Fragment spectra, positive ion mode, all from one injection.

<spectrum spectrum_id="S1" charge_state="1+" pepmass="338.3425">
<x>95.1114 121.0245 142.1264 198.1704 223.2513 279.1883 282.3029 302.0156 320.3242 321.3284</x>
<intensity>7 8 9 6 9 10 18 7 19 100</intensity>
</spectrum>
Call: Tentative composition C22H44NO+. This scan alone may not settle the call. Much of the strong signal is not assigned to this ion. Eluted at 614 s.

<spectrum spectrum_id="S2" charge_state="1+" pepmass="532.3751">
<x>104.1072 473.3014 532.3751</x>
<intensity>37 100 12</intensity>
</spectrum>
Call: Probably PC O-18:0, C26H56NO6P, as [M+Na]+. Eluted at 615 s.
Peak formulas, by exact mass: 104.1072 C5H14NO+ | 473.3014 C23H47NaO6P+ loss of C3H9N | 532.3751 C26H56NNaO6P+ precursor

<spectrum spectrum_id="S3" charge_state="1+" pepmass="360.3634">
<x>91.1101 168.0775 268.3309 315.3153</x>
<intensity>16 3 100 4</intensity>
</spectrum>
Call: Tentative composition C25H46N+. This scan alone may not settle the call. Much of the strong signal is not assigned to this ion. Eluted at 571 s.

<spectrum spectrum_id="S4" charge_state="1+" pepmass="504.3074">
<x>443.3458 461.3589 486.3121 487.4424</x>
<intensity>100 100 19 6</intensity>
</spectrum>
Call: Tentative composition C23H48NNaO7P+. This scan alone may not settle the call. Much of the strong signal is not assigned to this ion. Eluted at 573 s.

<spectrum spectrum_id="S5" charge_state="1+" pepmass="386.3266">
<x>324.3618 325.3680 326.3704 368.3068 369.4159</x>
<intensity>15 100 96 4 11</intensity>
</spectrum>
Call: Tentative composition C22H44NO4+. This scan alone may not settle the call. Much of the strong signal is not assigned to this ion. Eluted at 600 s.

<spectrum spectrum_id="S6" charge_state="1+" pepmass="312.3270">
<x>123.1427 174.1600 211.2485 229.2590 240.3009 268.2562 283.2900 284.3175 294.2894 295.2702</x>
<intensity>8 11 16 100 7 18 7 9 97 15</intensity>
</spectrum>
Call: Tentative composition C20H42NO+. This scan alone may not settle the call. Much of the strong signal is not assigned to this ion. Eluted at 628 s.

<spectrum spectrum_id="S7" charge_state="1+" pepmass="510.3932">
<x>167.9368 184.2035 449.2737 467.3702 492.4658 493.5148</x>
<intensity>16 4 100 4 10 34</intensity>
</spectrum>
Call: Tentative composition C26H57NO6P+. This scan alone may not settle the call. Much of the strong signal is not assigned to this ion. Eluted at 619 s.

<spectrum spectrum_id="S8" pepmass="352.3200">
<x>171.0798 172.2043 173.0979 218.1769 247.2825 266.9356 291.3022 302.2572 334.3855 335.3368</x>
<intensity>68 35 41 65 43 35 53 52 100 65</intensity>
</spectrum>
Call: Tentative composition C20H43NNaO2+. This ion alone may not settle the call. Much of the strong signal is not assigned to this ion. Eluted at 591 s.

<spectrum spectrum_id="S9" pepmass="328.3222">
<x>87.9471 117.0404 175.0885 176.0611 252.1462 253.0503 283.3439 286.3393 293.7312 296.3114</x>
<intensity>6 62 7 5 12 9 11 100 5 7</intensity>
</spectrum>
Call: Tentative composition C20H42NO2+. Much of the strong signal is not assigned to this ion. Eluted at 578 s.

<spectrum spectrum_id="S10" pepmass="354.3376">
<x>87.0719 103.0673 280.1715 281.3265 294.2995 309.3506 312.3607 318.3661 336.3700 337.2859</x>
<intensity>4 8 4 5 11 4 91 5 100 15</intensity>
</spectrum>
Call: Tentative composition C22H44NO2+. Much of the strong signal is not assigned to this ion. Eluted at 601 s.

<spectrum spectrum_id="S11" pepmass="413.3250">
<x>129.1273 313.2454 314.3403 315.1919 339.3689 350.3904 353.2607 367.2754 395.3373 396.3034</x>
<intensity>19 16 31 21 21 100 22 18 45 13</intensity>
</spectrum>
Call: The ion is C22H46NaO5+. This ion alone may not settle the call. Much of the strong signal is not assigned to this ion. Eluted at 572 s.

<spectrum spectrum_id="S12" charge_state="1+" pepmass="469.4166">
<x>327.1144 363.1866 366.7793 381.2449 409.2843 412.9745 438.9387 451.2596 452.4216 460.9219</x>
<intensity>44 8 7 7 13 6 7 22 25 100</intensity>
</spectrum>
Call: The ion is C31H53N2O+. This scan alone may not settle the call. Much of the strong signal is not assigned to this ion. Eluted at 569 s.

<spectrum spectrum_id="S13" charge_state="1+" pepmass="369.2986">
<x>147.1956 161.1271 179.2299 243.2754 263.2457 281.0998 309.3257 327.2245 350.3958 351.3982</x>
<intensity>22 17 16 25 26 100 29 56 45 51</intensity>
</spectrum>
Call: Tentative composition C20H42NaO4+. This ion alone may not settle the call. Much of the strong signal is not assigned to this ion. Eluted at 589 s.

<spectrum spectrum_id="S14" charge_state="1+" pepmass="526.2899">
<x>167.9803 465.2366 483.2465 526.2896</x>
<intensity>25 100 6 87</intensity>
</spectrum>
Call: Candidate ion formulas, none certain: C27H41N3NaO6+ (score 0.18, explains 100%). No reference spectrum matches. Eluted at 575 s.

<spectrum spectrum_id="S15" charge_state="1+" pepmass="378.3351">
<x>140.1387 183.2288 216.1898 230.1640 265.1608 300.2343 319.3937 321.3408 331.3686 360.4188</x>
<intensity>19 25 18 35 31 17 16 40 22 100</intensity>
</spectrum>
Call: The ion is C22H45NNaO2+. This ion alone may not settle the call. Much of the strong signal is not assigned to this ion. Eluted at 604 s.

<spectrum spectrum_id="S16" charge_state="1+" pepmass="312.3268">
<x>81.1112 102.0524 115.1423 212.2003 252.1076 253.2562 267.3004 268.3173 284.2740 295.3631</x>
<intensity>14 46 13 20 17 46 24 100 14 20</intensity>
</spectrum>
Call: Tentative composition C20H42NO+. This scan alone may not settle the call. Much of the strong signal is not assigned to this ion. Eluted at 607 s.

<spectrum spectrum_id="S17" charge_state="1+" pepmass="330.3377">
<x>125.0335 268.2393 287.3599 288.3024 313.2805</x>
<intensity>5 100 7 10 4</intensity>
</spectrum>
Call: Tentative composition C20H44NO2+. Much of the strong signal is not assigned to this ion. Eluted at 593 s.

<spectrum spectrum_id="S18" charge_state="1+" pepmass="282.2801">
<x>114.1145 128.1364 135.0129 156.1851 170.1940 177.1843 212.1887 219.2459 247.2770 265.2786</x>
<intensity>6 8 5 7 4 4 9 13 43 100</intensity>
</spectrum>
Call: Tentative composition C18H36NO+. Eluted at 561 s.

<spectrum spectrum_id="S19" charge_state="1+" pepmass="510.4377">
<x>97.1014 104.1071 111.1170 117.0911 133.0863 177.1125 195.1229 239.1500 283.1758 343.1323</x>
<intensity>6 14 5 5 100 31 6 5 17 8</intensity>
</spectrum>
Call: [M+NH4]+ of C27H56O7; a weak lead is CCCCCCCCCCCCCCCOCCOCCOCCOCCOCCOCCO or something close to it. Class: Organooxygen compounds. Eluted at 598 s.
Peak formulas, by exact mass: 97.1014 C7H13+ | 111.1170 C8H15+ | 117.0911 C6H13O2+ | 195.1229 C8H19O5+ | 239.1500 C10H23O6+ | 283.1758 C12H27O7+
Chance of each structure for C27H56O7 [M+NH4]+: CCCCCCCCCCCCCCCOCCOCCOCCOCCOCCOCCO 27% | not listed 73%

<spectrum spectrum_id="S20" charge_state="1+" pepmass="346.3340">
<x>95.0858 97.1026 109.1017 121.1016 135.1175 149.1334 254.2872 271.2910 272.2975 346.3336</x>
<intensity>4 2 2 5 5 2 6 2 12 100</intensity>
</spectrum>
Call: Fragments with one fitting formula: 135.1175 C10H15+, 121.1016 C9H13+, 109.1017 C8H13+, 95.0858 C7H11+. Formula: undetermined. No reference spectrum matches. Eluted at 600 s.

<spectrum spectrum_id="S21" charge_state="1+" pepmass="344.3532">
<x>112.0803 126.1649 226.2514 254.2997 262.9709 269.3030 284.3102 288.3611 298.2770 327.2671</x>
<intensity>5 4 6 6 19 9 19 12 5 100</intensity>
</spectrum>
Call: Tentative composition C21H46NO2+. Much of the strong signal is not assigned to this ion. Eluted at 598 s.

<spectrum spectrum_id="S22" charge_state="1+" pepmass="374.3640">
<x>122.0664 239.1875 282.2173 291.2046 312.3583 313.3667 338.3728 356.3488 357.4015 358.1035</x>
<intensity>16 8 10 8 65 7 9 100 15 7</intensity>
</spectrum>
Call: Tentative composition C22H48NO3+. This scan alone may not settle the call. Eluted at 579 s.

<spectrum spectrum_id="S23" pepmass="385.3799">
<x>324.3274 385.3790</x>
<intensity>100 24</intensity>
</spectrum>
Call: The ion is C23H49N2O2+. This scan alone may not settle the call. Eluted at 603 s.
Peak formulas, by exact mass: 324.3274 C21H42NO+ loss of C2H7NO | 385.3790 C23H49N2O2+ precursor
Chance of each structure for C23H48N2O2 [M+H]+: N,N-dimethyl-3-(octadecanoylamino)propan-1-amine oxide, CCCCCCCCCCCCCCCCCC(=O)NCCC[N+](C)(C)[O-] 30% | N-[2-(2-hydroxyethylamino)ethyl]nonadecanamide, CCCCCCCCCCCCCCCCCCC(=O)NCCNCCO 5% | not listed 65%

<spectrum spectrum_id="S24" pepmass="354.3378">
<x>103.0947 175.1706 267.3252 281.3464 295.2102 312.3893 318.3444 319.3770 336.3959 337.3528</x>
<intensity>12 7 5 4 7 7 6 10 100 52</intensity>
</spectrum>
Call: Tentative composition C22H44NO2+. Much of the strong signal is not assigned to this ion. Eluted at 556 s.

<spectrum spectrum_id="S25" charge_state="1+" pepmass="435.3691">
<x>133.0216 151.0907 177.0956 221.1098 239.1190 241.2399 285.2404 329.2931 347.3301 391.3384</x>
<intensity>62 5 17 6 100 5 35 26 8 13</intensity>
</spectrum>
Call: The ion is C24H51O6+. This scan alone may not settle the call. Much of the strong signal is not assigned to this ion. Eluted at 559 s.

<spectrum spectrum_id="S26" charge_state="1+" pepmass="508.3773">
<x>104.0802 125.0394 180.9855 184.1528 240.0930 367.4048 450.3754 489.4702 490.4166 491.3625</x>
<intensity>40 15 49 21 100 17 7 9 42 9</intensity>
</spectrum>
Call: Tentative composition C26H55NO6P+. Eluted at 604 s.

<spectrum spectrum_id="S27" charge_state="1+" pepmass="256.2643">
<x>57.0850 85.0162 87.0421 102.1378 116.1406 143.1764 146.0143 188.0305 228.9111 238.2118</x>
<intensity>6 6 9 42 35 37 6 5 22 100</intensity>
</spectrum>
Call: Tentative composition C16H34NO+. Much of the strong signal is not assigned to this ion. Eluted at 566 s.

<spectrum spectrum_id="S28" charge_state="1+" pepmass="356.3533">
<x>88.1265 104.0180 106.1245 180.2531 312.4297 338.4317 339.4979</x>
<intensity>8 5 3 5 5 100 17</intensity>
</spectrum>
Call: The ion is C22H46NO2+. Much of the strong signal is not assigned to this ion. Eluted at 592 s.

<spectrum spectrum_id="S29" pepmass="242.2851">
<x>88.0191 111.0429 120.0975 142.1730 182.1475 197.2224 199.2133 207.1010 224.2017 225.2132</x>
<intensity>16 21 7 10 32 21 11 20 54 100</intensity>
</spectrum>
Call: Tentative composition C16H36N+. Much of the strong signal is not assigned to this ion. Eluted at 561 s.

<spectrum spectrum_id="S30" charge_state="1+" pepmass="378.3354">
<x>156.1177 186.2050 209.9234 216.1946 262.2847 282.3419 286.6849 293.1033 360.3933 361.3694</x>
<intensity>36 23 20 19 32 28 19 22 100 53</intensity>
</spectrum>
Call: The ion is C22H45NNaO2+. This ion alone may not settle the call. Much of the strong signal is not assigned to this ion. Eluted at 583 s.

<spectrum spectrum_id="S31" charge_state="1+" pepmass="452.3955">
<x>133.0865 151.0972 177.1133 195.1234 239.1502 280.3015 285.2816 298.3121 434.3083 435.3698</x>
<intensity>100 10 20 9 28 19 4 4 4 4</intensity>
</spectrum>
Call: [M+NH4]+ of C24H50O6; a weak lead is CCCCCCCCCCCCCCOCCOCCOCCOCCOCCO or something close to it. Eluted at 555 s.
Peak formulas, by exact mass: 151.0972 C6H15O4+ | 195.1234 C8H19O5+ | 239.1502 C10H23O6+
Chance of each structure for C24H50O6 [M+NH4]+: CCCCCCCCCCCCCCOCCOCCOCCOCCOCCO 70% | not listed 30%

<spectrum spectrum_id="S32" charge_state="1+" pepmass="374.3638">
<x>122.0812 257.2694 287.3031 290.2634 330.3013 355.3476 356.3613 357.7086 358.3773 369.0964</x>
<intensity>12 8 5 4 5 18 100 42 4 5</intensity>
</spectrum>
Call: Tentative composition C22H48NO3+. This scan alone may not settle the call. Much of the strong signal is not assigned to this ion. Eluted at 620 s.

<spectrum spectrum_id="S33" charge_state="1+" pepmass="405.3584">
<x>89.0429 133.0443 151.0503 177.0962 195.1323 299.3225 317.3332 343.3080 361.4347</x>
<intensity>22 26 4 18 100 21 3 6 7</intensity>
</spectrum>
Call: The ion is C23H49O5+. This scan alone may not settle the call. Much of the strong signal is not assigned to this ion. Eluted at 629 s.

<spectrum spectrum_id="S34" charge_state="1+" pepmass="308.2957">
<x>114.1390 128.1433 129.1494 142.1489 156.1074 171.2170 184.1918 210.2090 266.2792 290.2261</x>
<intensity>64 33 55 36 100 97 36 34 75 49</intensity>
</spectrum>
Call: The ion is C20H38NO+. This scan alone may not settle the call. Much of the strong signal is not assigned to this ion. Eluted at 613 s.

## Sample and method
Sample origin: Homo sapiens
Mass spectrometer: LTQ Orbitrap Velos
Material: cells
Time: 48 h
Treatment: viral protein orf9b plasmid
Strain: HEK293T
Dataset: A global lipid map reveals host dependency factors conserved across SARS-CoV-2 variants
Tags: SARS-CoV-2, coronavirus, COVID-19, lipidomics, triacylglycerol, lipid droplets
